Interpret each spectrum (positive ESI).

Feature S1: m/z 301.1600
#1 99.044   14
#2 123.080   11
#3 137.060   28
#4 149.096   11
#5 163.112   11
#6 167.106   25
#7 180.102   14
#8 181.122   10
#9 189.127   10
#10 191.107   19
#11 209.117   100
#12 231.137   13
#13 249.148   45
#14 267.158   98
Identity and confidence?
Unassigned. It comes off at 160 s.

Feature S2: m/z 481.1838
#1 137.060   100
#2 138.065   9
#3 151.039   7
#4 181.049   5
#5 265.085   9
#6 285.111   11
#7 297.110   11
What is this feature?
Likely formula C27H28O8 ([M+H]+, ion C27H29O8+). Estimated probability 0.76. It comes off at 158 s.
Peak formulas, by exact mass: 137.060: C8H9O2+; 151.039: C8H7O3+; 181.049: C9H9O4+; 265.085: C17H13O3+; 285.111: C17H17O4+; 297.110: C18H17O4+

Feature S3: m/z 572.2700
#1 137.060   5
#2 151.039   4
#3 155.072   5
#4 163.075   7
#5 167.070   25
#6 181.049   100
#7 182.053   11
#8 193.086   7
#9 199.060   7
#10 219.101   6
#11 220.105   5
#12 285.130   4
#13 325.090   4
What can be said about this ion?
Likely formula C27H38O12 ([M+NH4]+, ion C27H42NO12+). A better scan would help confirm this. Estimated probability 0.93. It comes off at 151 s.
Chance of each structure for C27H38O12 [M+NH4]+: Ssioriside, COc1cc(CC(CO)C(COC2OCC(O)C(O)C2O)Cc2cc(OC)c(O)c(OC)c2)cc(OC)c1O, p=0.10; not listed, p=0.90
Peak formulas, by exact mass: 137.060: C8H9O2+; 151.039: C8H7O3+; 163.075: C10H11O2+; 167.070: C9H11O3+; 181.049: C9H9O4+; 193.086: C11H13O3+; 199.060: C9H11O5+; 219.101: C13H15O3+; 325.090: C15H17O8+

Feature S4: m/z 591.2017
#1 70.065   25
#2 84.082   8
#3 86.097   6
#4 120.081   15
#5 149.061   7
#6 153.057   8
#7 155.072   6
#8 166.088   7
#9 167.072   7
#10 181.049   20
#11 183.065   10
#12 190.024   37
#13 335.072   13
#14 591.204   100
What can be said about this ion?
Low-mass fragments fit 120.081 C8H10N+, 86.097 C5H12N+, 84.082 C5H10N+, 70.065 C4H8N+. Possible markers: 120.081 (phenylalanine immonium), 84.082 (lysine or pipecolate immonium), 70.065 (proline immonium). It comes off at 159 s.

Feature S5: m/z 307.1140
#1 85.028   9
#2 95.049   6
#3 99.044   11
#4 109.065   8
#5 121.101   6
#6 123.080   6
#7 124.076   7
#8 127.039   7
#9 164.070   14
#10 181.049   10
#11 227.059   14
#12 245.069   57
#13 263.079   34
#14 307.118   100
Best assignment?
Low-mass fragments fit 85.028 C4H5O2+. It comes off at 157 s.

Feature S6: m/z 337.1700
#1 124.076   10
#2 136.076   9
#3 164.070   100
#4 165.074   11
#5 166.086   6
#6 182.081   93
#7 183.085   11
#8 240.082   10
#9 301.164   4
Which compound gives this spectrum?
Formula candidates: C16H25N4O2S+, score 0.12. It comes off at 155 s.

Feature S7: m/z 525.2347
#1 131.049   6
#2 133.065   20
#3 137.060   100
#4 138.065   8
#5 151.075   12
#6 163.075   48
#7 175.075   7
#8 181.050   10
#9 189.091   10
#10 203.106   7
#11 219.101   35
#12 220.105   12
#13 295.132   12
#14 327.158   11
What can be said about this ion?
Tentatively Secoisolariciresinol monoglucoside, COc1cc(CC(CO)C(COC2OC(CO)C(O)C(O)C2O)Cc2ccc(O)c(OC)c2)ccc1O or a related isomer (C26H36O11, [M+H]+). Likely class: Lignan glycosides. Estimated probability 0.51. It comes off at 153 s.
Chance of each structure for C26H36O11 [M+H]+: Secoisolariciresinol monoglucoside, COc1cc(CC(CO)C(COC2OC(CO)C(O)C(O)C2O)Cc2ccc(O)c(OC)c2)ccc1O, p=0.27; not listed, p=0.73
Peak formulas, by exact mass: 131.049: C9H7O+; 133.065: C9H9O+; 137.060: C8H9O2+; 151.075: C9H11O2+; 163.075: C10H11O2+; 175.075: C11H11O2+; 181.050: C9H9O4+; 189.091: C12H13O2+; 203.106: C13H15O2+; 219.101: C13H15O3+; 327.158: C20H23O4+

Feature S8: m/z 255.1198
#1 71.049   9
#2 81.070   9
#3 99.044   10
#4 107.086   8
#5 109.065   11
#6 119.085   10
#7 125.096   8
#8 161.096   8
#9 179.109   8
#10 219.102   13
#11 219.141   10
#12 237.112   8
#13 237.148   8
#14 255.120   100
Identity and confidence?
Likely formula C11H20O5 ([M+Na]+, ion C11H20NaO5+). Another ion of the same compound would help confirm this. Estimated probability 0.91. It comes off at 154 s.
Peak formulas, by exact mass: 71.049: C4H7O+; 81.070: C6H9+; 99.044: C5H7O2+; 107.086: C8H11+; 109.065: C7H9O+; 119.085: C9H11+; 161.096: C11H13O+ loss of H7NaO4; 255.120: C11H20NaO5+ (precursor)

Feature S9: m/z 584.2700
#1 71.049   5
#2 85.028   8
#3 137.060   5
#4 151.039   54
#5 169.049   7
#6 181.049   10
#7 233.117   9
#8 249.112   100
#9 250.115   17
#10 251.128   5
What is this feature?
Best ion formula, uncertain: C28H42NO12+. Estimated probability 0.51. It comes off at 148 s.
Peak formulas, by exact mass: 71.049: C4H7O+; 85.028: C4H5O2+; 137.060: C8H9O2+; 151.039: C8H7O3+; 169.049: C8H9O4+; 181.049: C9H9O4+; 233.117: C14H17O3+; 249.112: C14H17O4+; 251.128: C14H19O4+

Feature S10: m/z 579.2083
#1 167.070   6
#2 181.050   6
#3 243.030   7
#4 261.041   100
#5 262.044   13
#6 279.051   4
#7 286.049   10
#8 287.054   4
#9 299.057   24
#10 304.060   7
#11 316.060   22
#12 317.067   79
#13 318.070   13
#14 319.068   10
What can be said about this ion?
Best ion formula, uncertain: C28H35O13+. A better scan would help confirm this. Estimated probability 0.83. It comes off at 152 s.
Peak formulas, by exact mass: 167.070: C9H11O3+; 181.050: C9H9O4+; 243.030: C13H7O5+; 261.041: C13H9O6+; 279.051: C13H11O7+; 299.057: C16H11O6+; 317.067: C16H13O7+; 319.068: C12H15O10+

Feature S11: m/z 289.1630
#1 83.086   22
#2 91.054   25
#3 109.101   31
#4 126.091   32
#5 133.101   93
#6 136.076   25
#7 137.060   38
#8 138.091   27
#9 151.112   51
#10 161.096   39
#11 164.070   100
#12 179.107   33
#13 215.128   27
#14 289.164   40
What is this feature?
The ion is C14H25O6+. Estimated probability 0.95. It comes off at 150 s.
Peak formulas, by exact mass: 83.086: C6H11+; 91.054: C7H7+; 109.101: C8H13+; 133.101: C10H13+; 137.060: C8H9O2+; 151.112: C10H15O+; 161.096: C11H13O+; 179.107: C11H15O2+; 215.128: C11H19O4+ loss of C3H6O2; 289.164: C14H25O6+ (precursor)

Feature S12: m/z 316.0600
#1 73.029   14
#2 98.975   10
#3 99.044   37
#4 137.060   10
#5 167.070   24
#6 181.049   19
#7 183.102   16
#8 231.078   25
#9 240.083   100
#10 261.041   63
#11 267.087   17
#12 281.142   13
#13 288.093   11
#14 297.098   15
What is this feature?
Low-mass fragments fit 73.029 C3H5O2+. It comes off at 153 s.

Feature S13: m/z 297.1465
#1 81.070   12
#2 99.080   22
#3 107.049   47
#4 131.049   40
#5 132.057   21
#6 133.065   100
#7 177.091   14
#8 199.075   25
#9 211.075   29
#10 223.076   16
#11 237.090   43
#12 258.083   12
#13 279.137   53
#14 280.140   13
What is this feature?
Likely formula C19H20O3 ([M+H]+, ion C19H21O3+). A better scan would help confirm this. Estimated probability 0.71. It comes off at 149 s.
Chance of each structure for C19H20O3 [M+H]+: acerogenin C, O=C1CCCCc2ccc(O)c(c2)Oc2ccc(cc2)CC1, p=0.07; Acerogenin L, O=C1CCCCc2ccc(cc2)Oc2cc(ccc2O)CC1, p=0.05; not listed, p=0.88
Peak formulas, by exact mass: 81.070: C6H9+; 99.080: C6H11O+; 107.049: C7H7O+; 131.049: C9H7O+; 133.065: C9H9O+; 177.091: C11H13O2+; 199.075: C13H11O2+ loss of C6H10O; 211.075: C14H11O2+ loss of C5H10O; 223.076: C15H11O2+ loss of C4H10O; 237.090: C16H13O2+ loss of C3H8O; 279.137: C19H19O2+ loss of H2O

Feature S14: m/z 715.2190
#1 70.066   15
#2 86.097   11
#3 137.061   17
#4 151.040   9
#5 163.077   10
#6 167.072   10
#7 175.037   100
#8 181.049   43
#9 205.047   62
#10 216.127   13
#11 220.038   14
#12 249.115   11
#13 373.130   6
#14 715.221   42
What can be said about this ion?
Low-mass fragments fit 86.097 C5H12N+, 70.066 C4H8N+. It comes off at 149 s.

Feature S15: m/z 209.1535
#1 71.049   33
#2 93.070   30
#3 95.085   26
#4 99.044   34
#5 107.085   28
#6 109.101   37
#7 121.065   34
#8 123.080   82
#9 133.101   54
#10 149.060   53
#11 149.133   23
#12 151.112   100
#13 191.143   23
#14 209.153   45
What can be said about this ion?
Likely formula C13H20O2 ([M+H]+, ion C13H21O2+). Estimated probability 0.77. It comes off at 147 s.
Chance of each structure for C13H20O2 [M+H]+: CC(=O)C=CC12OC1(C)CCCC2(C)C, p=0.11; 3,5,5-trimethyl-4-(3-oxobutyl)cyclohex-2-en-1-one, CC(=O)CCC1C(C)=CC(=O)CC1(C)C, p=0.09; not listed, p=0.80
Peak formulas, by exact mass: 71.049: C4H7O+; 93.070: C7H9+; 95.085: C7H11+; 99.044: C5H7O2+; 107.085: C8H11+; 109.101: C8H13+; 121.065: C8H9O+ loss of C5H12O; 133.101: C10H13+ loss of C3H8O2; 149.133: C11H17+ loss of C2H4O2; 151.112: C10H15O+ loss of C3H6O; 191.143: C13H19O+ loss of H2O; 209.153: C13H21O2+ (precursor)

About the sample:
Species: Homo sapiens
Instrument: Q Exactive
Preparation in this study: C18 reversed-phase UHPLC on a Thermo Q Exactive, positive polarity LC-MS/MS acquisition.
Material: feces
Method: C18 RP-UHPLC, positive mode, Q Exactive
Title: ONR HumanStudy
Accession: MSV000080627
